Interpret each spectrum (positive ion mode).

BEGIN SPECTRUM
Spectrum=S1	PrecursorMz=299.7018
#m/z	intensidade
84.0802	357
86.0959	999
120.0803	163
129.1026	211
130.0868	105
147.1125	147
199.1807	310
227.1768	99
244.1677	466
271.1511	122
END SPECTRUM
Low-mass fragments fit 86.0959 C5H12N+, 84.0802 C5H10N+. Often a marker: 86.0959 (leucine or isoleucine immonium), 84.0802 (lysine or pipecolate immonium); isomers are possible. RT 38 s.

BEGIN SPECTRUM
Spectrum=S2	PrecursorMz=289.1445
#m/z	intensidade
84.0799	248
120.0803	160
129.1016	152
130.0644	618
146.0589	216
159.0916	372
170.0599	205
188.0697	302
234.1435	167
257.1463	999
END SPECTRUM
Low-mass fragments fit 84.0799 C5H10N+. Often a marker: 84.0799 (lysine or pipecolate immonium); isomers are possible. RT 66 s.

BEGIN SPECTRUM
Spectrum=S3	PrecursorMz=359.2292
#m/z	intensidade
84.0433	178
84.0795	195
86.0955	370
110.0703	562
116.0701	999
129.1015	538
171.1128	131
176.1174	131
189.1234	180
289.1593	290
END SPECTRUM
Low-mass fragments fit 116.0701 C5H10NO2+, 86.0955 C5H12N+, 84.0795 C5H10N+. Often a marker: 86.0955 (leucine or isoleucine immonium), 84.0795 (lysine or pipecolate immonium); isomers are possible. RT 72 s.

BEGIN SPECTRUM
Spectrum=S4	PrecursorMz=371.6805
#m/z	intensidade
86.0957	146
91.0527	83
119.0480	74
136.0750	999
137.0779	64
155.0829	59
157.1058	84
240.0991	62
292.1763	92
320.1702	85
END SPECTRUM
Low-mass fragments fit 86.0957 C5H12N+. RT 74 s.

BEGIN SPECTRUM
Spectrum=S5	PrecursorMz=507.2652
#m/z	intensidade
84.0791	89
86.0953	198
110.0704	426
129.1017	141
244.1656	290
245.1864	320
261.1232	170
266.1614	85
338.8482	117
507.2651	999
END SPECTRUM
Low-mass fragments fit 86.0953 C5H12N+, 84.0791 C5H10N+. Often a marker: 86.0953 (leucine or isoleucine immonium), 84.0791 (lysine or pipecolate immonium); isomers are possible. RT 80 s.

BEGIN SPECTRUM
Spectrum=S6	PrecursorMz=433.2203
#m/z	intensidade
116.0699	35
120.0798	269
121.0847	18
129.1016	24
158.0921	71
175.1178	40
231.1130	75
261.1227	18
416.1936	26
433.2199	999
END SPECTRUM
Low-mass fragments fit 116.0699 C5H10NO2+. Ranked ion formulas (unconfirmed): C23H30N4NaO3+ (96% of fragment height). RT 83 s.

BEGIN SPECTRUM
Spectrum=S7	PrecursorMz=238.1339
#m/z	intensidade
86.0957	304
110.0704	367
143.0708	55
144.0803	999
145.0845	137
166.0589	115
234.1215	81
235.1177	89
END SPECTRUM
Ranked ion formulas (unconfirmed): C15H16N3+ (53% of fragment height). Top candidate: [M+H]+ of C15H15N3. Under C15H16N3+: fragments: 144.0803 C10H10N+, 110.0704 C5H8N3+. RT 84 s.

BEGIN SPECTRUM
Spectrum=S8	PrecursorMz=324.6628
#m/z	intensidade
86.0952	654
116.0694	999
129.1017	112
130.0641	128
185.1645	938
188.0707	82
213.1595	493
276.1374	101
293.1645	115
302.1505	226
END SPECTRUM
Low-mass fragments fit 116.0694 C5H10NO2+, 86.0952 C5H12N+. Often a marker: 86.0952 (leucine or isoleucine immonium); isomers are possible. RT 85 s.

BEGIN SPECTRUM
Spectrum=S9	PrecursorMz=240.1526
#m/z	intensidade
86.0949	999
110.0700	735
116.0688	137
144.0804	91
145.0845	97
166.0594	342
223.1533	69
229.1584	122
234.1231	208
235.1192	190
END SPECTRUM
Low-mass fragments fit 86.0949 C5H12N+. Often a marker: 86.0949 (leucine or isoleucine immonium); isomers are possible. RT 85 s.

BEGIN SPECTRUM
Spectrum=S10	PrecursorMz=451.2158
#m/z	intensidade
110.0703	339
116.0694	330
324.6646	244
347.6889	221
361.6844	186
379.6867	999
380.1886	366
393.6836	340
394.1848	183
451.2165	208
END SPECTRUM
Ion formula probably C21H31N4O7+. This spectrum alone may not be enough to confirm it. Much of the strong signal is not assigned to this ion. RT 87 s.

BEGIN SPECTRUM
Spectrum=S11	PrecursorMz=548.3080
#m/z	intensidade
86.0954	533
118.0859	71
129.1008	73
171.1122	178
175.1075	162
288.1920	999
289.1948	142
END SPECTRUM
Low-mass fragments fit 118.0859 C5H12NO2+, 86.0954 C5H12N+. Often a marker: 86.0954 (leucine or isoleucine immonium); isomers are possible. RT 89 s.

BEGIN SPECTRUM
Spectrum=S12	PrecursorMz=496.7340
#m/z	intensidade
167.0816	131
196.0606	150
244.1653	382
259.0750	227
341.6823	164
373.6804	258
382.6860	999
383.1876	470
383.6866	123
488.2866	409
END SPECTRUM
No confident match or formula. RT 112 s.

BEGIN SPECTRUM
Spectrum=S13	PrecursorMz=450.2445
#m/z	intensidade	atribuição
86.0953	218	C5H12N+
230.1378	374	C11H20NO4+
253.1173	197
366.2021	999	C18H28N3O5+ loss of CH8O4
378.2030	645	C19H28N3O5+ loss of H8O4
379.6859	411
380.1872	173	C16H30NO9+ loss of C3H6N2
396.2129	594	C19H30N3O6+ loss of 3 H2O
414.2241	201	C19H32N3O7+ loss of 2 H2O
432.2355	442	C19H34N3O8+ loss of H2O
END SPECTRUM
Ion formula probably C19H36N3O9+. Confidence 0.60. RT 113 s.
Ranked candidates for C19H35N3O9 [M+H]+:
CC(C)CC(NCC(=O)C(O)C(O)C(O)CO)C(=O)NCC(=O)NC(C(=O)O)C(C)C (in silico) 0.06
CCC(C)C(NCC(=O)C(O)C(O)C(O)CO)C(=O)NCC(=O)NC(C(=O)O)C(C)C (in silico) 0.04
something else 0.90

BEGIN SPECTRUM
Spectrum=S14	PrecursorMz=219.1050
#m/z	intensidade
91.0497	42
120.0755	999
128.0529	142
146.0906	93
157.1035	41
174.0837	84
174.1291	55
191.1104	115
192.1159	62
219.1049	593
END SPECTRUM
Mass differences fit CO to 191.1104. Low-mass fragments fit 146.0906 C5H12N3O2+. RT 118 s.

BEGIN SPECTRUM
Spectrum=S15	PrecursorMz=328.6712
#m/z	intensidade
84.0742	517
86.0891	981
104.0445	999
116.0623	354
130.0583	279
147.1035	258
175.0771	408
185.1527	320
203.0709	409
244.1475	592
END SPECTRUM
Not annotated. RT 121 s.

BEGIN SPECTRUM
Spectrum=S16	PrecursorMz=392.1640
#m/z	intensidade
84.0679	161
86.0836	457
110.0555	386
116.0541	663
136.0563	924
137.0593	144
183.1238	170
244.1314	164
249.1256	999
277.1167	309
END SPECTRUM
Ranked ion formulas (unconfirmed): C19H26N3O4S+ (86% of fragment height). RT 126 s.

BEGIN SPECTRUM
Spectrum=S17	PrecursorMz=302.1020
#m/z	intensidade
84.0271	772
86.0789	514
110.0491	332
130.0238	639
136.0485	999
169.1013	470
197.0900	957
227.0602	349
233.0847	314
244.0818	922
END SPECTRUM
Low-mass fragments fit 169.1013 C13H13+. RT 131 s.

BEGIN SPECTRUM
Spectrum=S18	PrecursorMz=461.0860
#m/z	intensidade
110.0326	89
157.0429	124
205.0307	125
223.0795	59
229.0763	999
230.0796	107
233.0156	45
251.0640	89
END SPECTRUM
Ranked ion formulas (unconfirmed): C17H21N2O11S+ (92% of fragment height). RT 142 s.

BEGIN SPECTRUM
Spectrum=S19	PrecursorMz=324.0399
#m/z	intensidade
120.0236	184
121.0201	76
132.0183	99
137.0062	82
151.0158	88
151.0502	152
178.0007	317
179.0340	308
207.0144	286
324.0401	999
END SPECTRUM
Unknown. RT 178 s.

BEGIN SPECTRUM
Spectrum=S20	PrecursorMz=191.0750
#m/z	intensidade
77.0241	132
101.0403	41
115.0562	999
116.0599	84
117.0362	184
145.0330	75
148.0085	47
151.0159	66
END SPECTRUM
Ranked ion formulas (unconfirmed): C8H15O3S+ (51% of fragment height). RT 182 s.

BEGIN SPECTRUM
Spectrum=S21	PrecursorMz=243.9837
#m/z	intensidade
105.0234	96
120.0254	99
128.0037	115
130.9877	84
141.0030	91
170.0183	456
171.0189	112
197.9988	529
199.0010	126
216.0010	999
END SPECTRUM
Likely calcium adduct ion: CaC11H7NOCl+. Confidence 0.62. RT 185 s.

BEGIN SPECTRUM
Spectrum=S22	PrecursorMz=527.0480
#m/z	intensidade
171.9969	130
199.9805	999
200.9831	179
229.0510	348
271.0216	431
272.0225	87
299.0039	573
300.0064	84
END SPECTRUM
Ranked ion formulas (unconfirmed): C16H21N2O14P2+ (98% of fragment height). RT 196 s.

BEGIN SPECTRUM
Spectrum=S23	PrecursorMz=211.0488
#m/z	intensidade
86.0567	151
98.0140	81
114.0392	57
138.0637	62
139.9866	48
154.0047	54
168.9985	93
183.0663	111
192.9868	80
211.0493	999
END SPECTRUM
No confident match or formula. RT 197 s.

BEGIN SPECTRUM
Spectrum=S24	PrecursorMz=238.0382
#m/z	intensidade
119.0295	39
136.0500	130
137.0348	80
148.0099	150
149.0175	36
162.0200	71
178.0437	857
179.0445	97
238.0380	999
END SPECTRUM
Not annotated. RT 204 s.

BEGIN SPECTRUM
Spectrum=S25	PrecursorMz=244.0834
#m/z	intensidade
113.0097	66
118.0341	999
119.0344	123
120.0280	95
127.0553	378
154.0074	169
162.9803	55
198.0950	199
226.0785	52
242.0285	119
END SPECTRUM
No confident match or formula. RT 209 s.

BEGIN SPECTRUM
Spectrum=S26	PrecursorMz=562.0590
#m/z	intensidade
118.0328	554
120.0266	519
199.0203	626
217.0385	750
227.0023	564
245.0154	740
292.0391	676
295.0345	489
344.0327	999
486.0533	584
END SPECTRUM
No annotation. RT 210 s.

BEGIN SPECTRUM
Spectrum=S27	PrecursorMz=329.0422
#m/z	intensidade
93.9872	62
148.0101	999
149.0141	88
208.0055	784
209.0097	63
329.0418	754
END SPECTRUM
Ranked ion formulas (unconfirmed): C12H13N2O7S+ (97% of fragment height). RT 211 s.

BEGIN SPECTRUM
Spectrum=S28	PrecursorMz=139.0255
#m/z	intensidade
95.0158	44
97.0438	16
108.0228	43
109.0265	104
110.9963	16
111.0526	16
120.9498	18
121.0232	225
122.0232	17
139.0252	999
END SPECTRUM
Ion formula probably C4H3N4O2+. A better scan would help confirm this. RT 214 s.

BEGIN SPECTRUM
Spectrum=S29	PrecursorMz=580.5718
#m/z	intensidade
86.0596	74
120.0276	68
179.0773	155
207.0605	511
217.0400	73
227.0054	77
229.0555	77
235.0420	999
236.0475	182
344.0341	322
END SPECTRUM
Low-mass fragments fit 86.0596 C4H8NO+. RT 221 s.

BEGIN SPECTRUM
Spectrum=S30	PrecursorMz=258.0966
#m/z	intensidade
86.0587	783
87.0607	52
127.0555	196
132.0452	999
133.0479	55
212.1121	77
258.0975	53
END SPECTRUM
Ranked ion formulas (unconfirmed): C11H16NO6+ (66% of fragment height). Top candidate: [M+H]+ of C11H15NO6. Under C11H16NO6+: peaks explained: 132.0452 C8H6NO+, 127.0555 C10H7+, 86.0587 C4H8NO+. RT 223 s.

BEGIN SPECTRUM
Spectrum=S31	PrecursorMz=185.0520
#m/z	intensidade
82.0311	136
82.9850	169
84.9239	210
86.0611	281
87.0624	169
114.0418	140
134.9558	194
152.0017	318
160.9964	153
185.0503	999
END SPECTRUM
Unknown. RT 240 s.

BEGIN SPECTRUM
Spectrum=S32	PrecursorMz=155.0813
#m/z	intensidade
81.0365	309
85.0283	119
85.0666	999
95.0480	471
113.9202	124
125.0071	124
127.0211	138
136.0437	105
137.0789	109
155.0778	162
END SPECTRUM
Ion formula probably C7H11N2O2+. Much of the strong signal is not assigned to this ion. RT 254 s.

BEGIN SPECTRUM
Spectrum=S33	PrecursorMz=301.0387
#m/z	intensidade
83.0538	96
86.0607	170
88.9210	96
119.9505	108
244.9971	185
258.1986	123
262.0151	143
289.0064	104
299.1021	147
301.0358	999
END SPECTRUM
Low-mass fragments fit 86.0607 C4H8NO+. RT 302 s.

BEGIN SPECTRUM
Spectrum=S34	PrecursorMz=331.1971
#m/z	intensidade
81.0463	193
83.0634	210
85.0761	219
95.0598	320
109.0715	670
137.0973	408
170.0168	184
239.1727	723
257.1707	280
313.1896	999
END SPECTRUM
Low-mass fragments fit 137.0973 C9H13O+, 85.0761 C4H9N2+. RT 373 s.

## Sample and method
Species: Escherichia coli
Acquired on: maXis 4G
Preparation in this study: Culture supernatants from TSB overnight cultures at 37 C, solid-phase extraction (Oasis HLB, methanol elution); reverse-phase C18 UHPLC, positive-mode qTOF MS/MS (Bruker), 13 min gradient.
Medium: tryptic soy broth
Extract: solid-phase extraction, methanol eluate
Material: culture supernatant
Title: AMG Bloom Attack
